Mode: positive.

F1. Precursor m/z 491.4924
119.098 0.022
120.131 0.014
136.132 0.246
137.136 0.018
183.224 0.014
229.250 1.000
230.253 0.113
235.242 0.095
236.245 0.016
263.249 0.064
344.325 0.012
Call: Formula candidates: C32H63N2O+ 0.11. RT 2.5 min.

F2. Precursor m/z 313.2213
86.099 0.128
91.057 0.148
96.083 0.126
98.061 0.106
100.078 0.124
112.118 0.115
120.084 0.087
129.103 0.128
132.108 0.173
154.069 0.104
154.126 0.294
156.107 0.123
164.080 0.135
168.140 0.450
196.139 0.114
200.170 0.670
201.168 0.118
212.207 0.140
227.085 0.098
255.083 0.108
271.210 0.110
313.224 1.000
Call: Mass differences fit C2H2O to 271.210. RT 3.1 min.

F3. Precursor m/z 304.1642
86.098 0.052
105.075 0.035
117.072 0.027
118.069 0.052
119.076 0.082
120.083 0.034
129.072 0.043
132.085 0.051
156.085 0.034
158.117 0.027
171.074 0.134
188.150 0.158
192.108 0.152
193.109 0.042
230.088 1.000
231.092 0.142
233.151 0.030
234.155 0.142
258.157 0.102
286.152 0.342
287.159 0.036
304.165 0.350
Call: Mass differences fit H2O to 286.152, CH2O2 to 258.157. RT 3.1 min.

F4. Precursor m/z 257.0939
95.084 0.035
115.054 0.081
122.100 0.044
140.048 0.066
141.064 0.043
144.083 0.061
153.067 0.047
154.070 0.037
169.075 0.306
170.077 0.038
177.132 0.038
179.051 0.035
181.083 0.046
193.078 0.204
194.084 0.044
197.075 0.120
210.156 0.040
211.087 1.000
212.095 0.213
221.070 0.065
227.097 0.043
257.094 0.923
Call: Formula candidates: C11H17N2O3S+ 0.64; C12H18O4P+ 0.15; C13H18ClO3+ 0.12. The first would be C11H16N2O3S as [M+H]+. Under C11H17N2O3S+: main product ions: 211.087 C10H15N2OS+, 193.078 C10H13N2S+, 181.083 C10H13O3+, 169.075 C11H9N2+, 153.067 C4H13N2O2S+, 144.083 C7H14NS+, 141.064 C6H9N2O2+, 140.048 C10H6N+, 115.054 C9H7+. Mass differences fit CH2O2 to 211.087, CH2O2 + H2O to 193.078. RT 3.1 min.

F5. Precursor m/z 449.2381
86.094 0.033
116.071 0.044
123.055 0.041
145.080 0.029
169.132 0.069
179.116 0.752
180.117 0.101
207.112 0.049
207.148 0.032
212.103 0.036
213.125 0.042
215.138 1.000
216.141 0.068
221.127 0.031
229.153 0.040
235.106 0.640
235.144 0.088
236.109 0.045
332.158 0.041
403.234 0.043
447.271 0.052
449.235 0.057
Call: Likely formula C22H32N4O6 ([M+H]+, ion C22H33N4O6+). Confidence 0.79. RT 3.2 min.
Fragment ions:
- 116.071 C5H10NO2+
- 123.055 C6H7N2O+
- 169.132 C9H17N2O+
- 179.116 C10H15N2O+
- 207.112 C11H15N2O2+
- 213.125 C15H17O+
- 215.138 C10H19N2O3+
- 229.153 C11H21N2O3+
- 235.106 C12H15N2O3+
- 235.144 C18H19+
- 332.158 C17H22N3O4+
- 403.234 C21H31N4O4+ loss of CH2O2
- 449.235 precursor

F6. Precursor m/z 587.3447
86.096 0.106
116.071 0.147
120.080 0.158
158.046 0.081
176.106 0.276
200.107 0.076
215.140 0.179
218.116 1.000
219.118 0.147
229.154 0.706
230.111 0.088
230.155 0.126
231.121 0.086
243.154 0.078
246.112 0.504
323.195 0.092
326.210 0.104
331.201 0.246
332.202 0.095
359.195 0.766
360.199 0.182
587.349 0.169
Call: Likely formula C31H46N4O7 ([M+H]+, ion C31H47N4O7+). Confidence 0.72. RT 3.2 min.
Fragment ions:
- 86.096 C5H12N+
- 120.080 C8H10N+
- 176.106 C11H14NO+
- 215.140 C13H17N3+•
- 218.116 C13H16NO2+
- 229.154 C11H21N2O3+
- 230.111 C9H16N3O4+
- 246.112 C14H16NO3+
- 323.195 C17H27N2O4+
- 326.210 C21H28NO2+
- 359.195 C20H27N2O4+

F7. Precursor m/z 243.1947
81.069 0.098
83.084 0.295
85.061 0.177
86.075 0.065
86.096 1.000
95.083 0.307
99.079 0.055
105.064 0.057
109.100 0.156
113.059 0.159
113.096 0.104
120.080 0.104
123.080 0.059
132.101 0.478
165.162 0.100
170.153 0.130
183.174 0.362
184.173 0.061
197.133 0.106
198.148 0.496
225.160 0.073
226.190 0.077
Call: Low-mass fragments fit 165.162 C12H21+, 113.096 C7H13O+, 109.100 C8H13+, 83.084 C6H11+, 81.069 C6H9+. RT 3.4 min.

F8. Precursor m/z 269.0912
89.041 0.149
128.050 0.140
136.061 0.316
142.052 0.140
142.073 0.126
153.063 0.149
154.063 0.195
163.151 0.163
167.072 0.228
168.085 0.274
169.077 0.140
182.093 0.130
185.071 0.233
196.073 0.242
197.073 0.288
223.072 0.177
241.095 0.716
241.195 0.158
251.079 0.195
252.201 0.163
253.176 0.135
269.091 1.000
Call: Likely formula C15H12N2O3 ([M+H]+, ion C15H13N2O3+). RT 3.4 min.

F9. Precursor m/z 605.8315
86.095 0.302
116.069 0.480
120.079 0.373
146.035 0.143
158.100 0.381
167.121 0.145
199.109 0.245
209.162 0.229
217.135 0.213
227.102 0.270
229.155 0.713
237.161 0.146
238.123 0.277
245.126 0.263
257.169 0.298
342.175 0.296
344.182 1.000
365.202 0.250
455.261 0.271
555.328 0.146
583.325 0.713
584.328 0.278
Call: Low-mass fragments fit 120.079 C8H10N+, 116.069 C5H10NO2+, 86.095 C5H12N+. Possible markers: 120.079 (phenylalanine immonium), 86.095 (leucine or isoleucine immonium). RT 3.5 min.

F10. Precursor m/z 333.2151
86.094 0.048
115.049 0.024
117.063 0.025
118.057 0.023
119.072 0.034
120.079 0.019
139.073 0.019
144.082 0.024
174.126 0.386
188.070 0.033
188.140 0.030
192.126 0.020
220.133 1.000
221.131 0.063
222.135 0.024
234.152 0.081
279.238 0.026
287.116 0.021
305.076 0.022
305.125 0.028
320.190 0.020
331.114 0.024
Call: Likely formula C19H28N2O3 ([M+H]+, ion C19H29N2O3+). A better scan would help confirm this. Confidence 0.72. RT 3.7 min.
Fragment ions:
- 174.126 C12H16N+
- 220.133 C13H18NO2+
- 221.131 C17H17+

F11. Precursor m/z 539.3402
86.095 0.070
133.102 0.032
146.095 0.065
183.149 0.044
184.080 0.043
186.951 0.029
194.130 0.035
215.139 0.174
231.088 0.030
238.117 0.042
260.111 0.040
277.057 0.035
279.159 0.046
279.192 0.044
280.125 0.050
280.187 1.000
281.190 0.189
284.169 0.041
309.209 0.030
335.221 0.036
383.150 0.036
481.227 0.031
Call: Low-mass fragments fit 146.095 C10H12N+, 86.095 C5H12N+. RT 3.7 min.

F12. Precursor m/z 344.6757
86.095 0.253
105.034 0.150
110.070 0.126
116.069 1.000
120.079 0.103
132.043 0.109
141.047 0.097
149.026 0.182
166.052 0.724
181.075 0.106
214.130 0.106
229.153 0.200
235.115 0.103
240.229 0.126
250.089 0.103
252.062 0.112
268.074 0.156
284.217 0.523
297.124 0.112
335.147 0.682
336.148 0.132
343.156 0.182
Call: Low-mass fragments fit 116.069 C5H10NO2+, 86.095 C5H12N+. Possible markers: 86.095 (leucine or isoleucine immonium). RT 3.8 min.

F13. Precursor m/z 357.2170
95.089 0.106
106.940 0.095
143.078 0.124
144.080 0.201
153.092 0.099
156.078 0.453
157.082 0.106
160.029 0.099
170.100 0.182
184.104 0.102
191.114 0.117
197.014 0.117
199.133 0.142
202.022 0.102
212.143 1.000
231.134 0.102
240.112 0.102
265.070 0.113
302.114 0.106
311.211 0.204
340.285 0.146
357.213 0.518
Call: Likely formula C21H28N2O3 ([M+H]+, ion C21H29N2O3+). Confidence 0.82. RT 4.2 min.
Fragment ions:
- 144.080 C10H10N+
- 199.133 C11H19O3+
- 212.143 C15H18N+
- 231.134 C15H19O2+
- 240.112 C16H16O2+•
- 311.211 C20H27N2O+ loss of CH2O2
- 357.213 precursor

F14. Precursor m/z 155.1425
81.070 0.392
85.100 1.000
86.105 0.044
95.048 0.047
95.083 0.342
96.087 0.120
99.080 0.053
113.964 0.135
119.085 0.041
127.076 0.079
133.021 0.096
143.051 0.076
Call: Best ion formula, uncertain: C10H19O+. Another ion of the same compound would help confirm this. Confidence 0.75. RT 4.3 min.
Fragment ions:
- 81.070 C6H9+ loss of C4H10O
- 85.100 C6H13+ loss of C4H6O
- 99.080 C6H11O+ loss of C4H8

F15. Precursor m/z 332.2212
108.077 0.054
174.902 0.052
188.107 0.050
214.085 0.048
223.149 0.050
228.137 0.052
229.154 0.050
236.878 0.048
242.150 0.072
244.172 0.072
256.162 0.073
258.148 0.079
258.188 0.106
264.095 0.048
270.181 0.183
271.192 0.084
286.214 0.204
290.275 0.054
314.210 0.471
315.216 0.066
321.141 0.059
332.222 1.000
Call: Formula candidates: C20H30NO3+ 0.96. The first would be C20H29NO3 as [M+H]+. Under C20H30NO3+: assigned ions: 314.210 C20H28NO2+, 286.214 C19H28NO+, 270.181 C18H24NO+, 258.148 C16H20NO2+, 228.137 C15H18NO+. Mass differences fit CH2O2 to 286.214. RT 4.9 min.

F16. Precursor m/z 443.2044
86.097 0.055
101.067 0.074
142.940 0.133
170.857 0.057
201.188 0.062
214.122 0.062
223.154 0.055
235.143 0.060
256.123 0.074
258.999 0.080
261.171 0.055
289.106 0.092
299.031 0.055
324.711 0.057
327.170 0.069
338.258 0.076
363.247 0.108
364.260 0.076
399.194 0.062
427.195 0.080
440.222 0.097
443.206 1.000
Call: Low-mass fragments fit 86.097 C5H12N+. Possible markers: 86.097 (leucine or isoleucine immonium). RT 5.1 min.

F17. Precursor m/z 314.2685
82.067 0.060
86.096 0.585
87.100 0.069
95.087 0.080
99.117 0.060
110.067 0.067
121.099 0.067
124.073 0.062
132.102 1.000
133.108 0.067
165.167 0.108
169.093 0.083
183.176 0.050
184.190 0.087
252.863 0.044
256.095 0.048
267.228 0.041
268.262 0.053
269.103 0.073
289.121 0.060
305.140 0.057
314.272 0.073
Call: [M+H]+ of C18H35NO3; a weak lead is 2-(dodecanoylamino)-4-methylpentanoic acid, CCCCCCCCCCCC(=O)NC(CC(C)C)C(=O)O or something close to it. A better scan would help confirm this. Confidence 0.54. RT 5.2 min.
Fragment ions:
- 86.096 C5H12N+
- 99.117 C7H15+
- 121.099 C9H13+
- 132.102 C6H14NO2+
- 267.228 C17H31O2+ loss of CH5NO
- 268.262 C17H34NO+ loss of CH2O2
Candidates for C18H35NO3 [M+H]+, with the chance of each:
- 2-(dodecanoylamino)-4-methylpentanoic acid, CCCCCCCCCCCC(=O)NC(CC(C)C)C(=O)O (0.29)
- 2-(dodecanoylamino)hexanoic acid, CCCCCCCCCCCC(=O)NC(CCCC)C(=O)O (0.06)
- 2-(dodecanoylamino)-3-methylpentanoic acid, CCCCCCCCCCCC(=O)NC(C(=O)O)C(C)CC (0.05)
- something else (0.60)

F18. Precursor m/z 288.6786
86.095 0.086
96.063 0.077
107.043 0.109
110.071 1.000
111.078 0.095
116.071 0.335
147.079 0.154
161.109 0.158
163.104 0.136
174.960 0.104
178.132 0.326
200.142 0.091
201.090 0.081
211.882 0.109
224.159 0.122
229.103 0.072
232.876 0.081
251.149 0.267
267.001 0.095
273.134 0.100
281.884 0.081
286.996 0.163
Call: Low-mass fragments fit 86.095 C5H12N+. RT 7.6 min.

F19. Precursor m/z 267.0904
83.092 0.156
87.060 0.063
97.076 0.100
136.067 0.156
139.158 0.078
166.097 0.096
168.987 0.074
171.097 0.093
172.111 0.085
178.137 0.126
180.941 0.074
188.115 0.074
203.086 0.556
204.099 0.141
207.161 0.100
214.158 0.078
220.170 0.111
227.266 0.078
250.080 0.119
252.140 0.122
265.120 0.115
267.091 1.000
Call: Low-mass fragments fit 97.076 C5H9N2+. RT 9.8 min.

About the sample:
Instrument: maXis
Run type: blank
Method: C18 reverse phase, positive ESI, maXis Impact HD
Dataset: HMP cultures full set
Tags: bacteria, cultures, gut
